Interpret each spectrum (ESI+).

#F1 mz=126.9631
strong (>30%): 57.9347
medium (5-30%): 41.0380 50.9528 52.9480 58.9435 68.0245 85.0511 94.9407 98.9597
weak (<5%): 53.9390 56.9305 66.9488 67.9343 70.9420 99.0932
Reads as inorganic or metal-containing ion.

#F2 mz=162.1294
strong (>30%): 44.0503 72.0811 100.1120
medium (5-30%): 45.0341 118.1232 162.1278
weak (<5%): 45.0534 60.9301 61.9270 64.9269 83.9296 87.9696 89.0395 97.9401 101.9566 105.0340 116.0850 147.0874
Fragments with one fitting formula: 100.1120 C6H14N+, 44.0503 C2H6N+.

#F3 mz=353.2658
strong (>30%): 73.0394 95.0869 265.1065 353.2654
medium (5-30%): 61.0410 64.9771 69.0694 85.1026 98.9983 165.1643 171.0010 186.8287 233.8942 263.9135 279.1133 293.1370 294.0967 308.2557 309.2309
Fragments with one fitting formula: 73.0394 C2H5N2O+, 69.0694 C5H9+.

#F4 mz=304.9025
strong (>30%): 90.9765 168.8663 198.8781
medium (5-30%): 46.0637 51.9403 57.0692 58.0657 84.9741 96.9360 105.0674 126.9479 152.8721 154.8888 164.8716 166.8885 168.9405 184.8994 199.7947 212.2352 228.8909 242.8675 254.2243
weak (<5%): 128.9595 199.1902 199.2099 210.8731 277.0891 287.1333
Reads as inorganic or metal-containing ion.

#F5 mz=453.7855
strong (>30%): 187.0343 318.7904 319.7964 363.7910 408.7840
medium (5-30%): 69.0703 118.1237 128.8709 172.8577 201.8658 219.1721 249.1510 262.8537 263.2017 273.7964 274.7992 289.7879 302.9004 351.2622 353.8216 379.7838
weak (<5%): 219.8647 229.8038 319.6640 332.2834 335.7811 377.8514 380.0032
Reads as inorganic or metal-containing ion.

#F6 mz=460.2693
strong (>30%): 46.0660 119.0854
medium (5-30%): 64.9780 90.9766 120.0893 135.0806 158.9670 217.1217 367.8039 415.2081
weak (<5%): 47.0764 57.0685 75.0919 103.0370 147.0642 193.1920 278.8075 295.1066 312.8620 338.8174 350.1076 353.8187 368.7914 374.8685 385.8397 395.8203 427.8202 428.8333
Fragments with one fitting formula: 119.0854 C9H11+, 46.0660 C2H8N+.

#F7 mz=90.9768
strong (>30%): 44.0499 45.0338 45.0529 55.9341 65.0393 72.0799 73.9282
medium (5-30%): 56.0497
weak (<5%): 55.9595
No confident match or formula.

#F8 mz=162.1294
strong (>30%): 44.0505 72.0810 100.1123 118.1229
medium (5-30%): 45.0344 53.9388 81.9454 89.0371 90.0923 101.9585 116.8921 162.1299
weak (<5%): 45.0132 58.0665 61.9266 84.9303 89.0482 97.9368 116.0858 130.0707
Fragments with one fitting formula: 100.1123 C6H14N+, 72.0810 C4H10N+, 44.0505 C2H6N+.

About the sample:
Sample origin: Homo sapiens
MS platform: 6545 Q-TOF LC/MS
Title: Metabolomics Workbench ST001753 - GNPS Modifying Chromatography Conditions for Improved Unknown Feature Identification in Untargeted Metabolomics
Tags: GNPS
